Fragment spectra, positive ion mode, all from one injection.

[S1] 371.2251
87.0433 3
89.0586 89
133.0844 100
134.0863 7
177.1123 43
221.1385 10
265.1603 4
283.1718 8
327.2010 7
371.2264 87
Ion formula C16H35O9+; adduct and structure open. A better scan would help confirm this. Confidence 0.92. RT = 168 s.
Peak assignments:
  89.0586 = C4H9O2+
  177.1123 = C8H17O4+
  221.1385 = C10H21O5+
  327.2010 = C14H31O8+ (C2H4O lost)
  371.2264 = C16H35O9+ precursor

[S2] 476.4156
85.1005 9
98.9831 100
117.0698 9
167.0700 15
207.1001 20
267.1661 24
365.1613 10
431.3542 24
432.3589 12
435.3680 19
Fragments with one fitting formula: 117.0698 C9H9+, 85.1005 C6H13+. RT = 552 s

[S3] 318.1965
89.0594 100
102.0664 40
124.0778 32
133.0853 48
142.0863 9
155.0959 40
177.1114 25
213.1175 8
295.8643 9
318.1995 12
Fragments with one fitting formula: 89.0594 C4H9O2+. Often a marker: 89.0594 (polyethylene glycol unit); isomers are possible. RT = 197 s

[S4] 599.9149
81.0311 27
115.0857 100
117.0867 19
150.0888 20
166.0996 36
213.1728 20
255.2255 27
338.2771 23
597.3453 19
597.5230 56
Fragments with one fitting formula: 115.0857 C5H11N2O+. RT = 542 s

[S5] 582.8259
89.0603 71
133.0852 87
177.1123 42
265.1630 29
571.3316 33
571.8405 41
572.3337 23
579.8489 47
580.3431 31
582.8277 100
Fragments with one fitting formula: 89.0603 C4H9O2+. Often a marker: 89.0603 (polyethylene glycol unit); isomers are possible. RT = 225 s

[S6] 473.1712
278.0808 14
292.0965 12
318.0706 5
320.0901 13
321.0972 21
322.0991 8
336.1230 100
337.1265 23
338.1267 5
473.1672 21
Ion formula probably C27H25N2O6+. Confidence 0.62. RT = 240 s.
Peak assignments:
  278.0808 = C17H12NO3+
  292.0965 = C18H14NO3+
  320.0901 = C19H14NO4+
  321.0972 = C19H15NO4+•
  336.1230 = C20H18NO4+
  473.1672 = C27H25N2O6+ precursor
Structure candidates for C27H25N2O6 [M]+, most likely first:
  COc1cc2c(cc1OC)-c1cc3ccc(OC)c(OCc4cccc([N+](=O)[O-])c4)c3c[n+]1CC2, p=0.14
  COc1cc2c(cc1OC)-c1cc3ccc(OC)c(OCc4ccc([N+](=O)[O-])cc4)c3c[n+]1CC2, p=0.08
  COc1cc2c(cc1OC)-c1cc3ccc(OC)c(OCc4ccccc4[N+](=O)[O-])c3c[n+]1CC2, p=0.07
  other, p=0.71

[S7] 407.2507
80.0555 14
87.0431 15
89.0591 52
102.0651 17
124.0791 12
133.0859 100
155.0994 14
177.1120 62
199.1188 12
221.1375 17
Fragments with one fitting formula: 133.0859 C6H13O3+, 102.0651 C3H8N3O+, 89.0591 C4H9O2+, 87.0431 C4H7O2+. Often a marker: 133.0859 (polyethylene glycol unit), 89.0591 (polyethylene glycol unit); isomers are possible. RT = 208 s

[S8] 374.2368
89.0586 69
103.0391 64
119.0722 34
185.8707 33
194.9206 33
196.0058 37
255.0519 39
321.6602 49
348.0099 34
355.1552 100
Fragments with one fitting formula: 103.0391 C4H7O3+, 89.0586 C4H9O2+. Often a marker: 89.0586 (polyethylene glycol unit); isomers are possible. RT = 163 s

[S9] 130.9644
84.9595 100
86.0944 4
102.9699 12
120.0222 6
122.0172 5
Reads as inorganic or metal-containing ion. Confidence 0.80. RT = 87 s

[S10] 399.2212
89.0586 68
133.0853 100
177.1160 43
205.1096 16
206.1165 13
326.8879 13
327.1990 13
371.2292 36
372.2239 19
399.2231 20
Likely formula C17H34O10 ([M+H]+, ion C17H35O10+). Likely class: Carboxylic acids and derivatives. Confidence 0.80. RT = 180 s.
Peak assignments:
  89.0586 = C4H9O2+
  133.0853 = C6H13O3+
  327.1990 = C14H31O8+ (C3H4O2 lost)
  399.2231 = C17H35O10+ precursor
Structure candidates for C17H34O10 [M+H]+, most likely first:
  O=C(O)CCOCCOCCOCCOCCOCCOCCOCCO, p=0.38
  COC(=O)COCCOCCOCCOCCOCCOCCOCCO, p=0.06
  other, p=0.56

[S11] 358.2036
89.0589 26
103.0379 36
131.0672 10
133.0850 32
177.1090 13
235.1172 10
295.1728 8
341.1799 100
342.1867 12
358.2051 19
Fragments with one fitting formula: 103.0379 C4H7O3+, 89.0589 C4H9O2+. Often a marker: 89.0589 (polyethylene glycol unit); isomers are possible. RT = 162 s

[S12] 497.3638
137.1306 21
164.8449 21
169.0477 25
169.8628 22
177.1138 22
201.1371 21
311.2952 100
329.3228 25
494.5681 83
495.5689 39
Ion formula probably C32H49O4+. A better scan would help confirm this. RT = 485 s

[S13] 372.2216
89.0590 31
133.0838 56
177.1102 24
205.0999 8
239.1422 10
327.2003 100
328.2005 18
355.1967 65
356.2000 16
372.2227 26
[M+NH4]+ of C15H30O9; best candidate, uncertain: COC(=O)COCCOCCOCCOCCOCCOCCO. Likely class: Carboxylic acids and derivatives. A better scan would help confirm this. Confidence 0.58. RT = 174 s.
Peak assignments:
  89.0590 = C4H9O2+
  327.2003 = C14H31O8+ (CH3NO lost)
  355.1967 = C15H31O9+ (NH3 lost)
  372.2227 = C15H34NO9+ precursor
Structure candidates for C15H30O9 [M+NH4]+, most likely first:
  COC(=O)COCCOCCOCCOCCOCCOCCO, p=0.58
  O=C(O)CCOCCOCCOCCOCCOCCOCCO, p=0.04
  other, p=0.38

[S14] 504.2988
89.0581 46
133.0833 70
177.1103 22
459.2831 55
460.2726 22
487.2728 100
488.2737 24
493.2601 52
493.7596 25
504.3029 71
Ion formula probably C21H46NO12+. A better scan would help confirm this. Some main peaks are unassigned, so the spectrum may be mixed. RT = 193 s

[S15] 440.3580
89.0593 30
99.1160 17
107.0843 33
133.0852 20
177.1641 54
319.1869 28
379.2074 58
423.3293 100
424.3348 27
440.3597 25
Ion formula probably C22H50NO7+. A better scan would help confirm this. Confidence 0.73. RT = 361 s.
Peak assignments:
  89.0593 = C4H9O2+
  99.1160 = C7H15+
  107.0843 = C8H11+
  133.0852 = C6H13O3+
  177.1641 = C13H21+
  423.3293 = C22H47O7+ (NH3 lost)
  440.3597 = C22H50NO7+ precursor
Structure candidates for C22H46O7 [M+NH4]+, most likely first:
  CCCCCCCCCCOCCOCCOCCOCCOCCOCCO, p=0.27
  other, p=0.73

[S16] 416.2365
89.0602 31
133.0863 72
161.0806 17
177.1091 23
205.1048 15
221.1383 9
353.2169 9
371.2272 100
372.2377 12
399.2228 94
Fragments with one fitting formula: 133.0863 C6H13O3+, 89.0602 C4H9O2+. Often a marker: 133.0863 (polyethylene glycol unit), 89.0602 (polyethylene glycol unit); isomers are possible. RT = 180 s

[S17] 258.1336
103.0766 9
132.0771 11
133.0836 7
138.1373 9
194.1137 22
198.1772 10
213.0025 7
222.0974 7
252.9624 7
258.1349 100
Not annotated. RT = 51 s

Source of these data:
Organism: Homo sapiens
MS platform: maXis impact HD
Extract: 90% ethanol-water
Method: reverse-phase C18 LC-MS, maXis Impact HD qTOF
Material: stool (fecal swab)
Dataset: American Gut Phase 1 - Metabolomics
Tags: human, stool, fecal, metabolome
MassIVE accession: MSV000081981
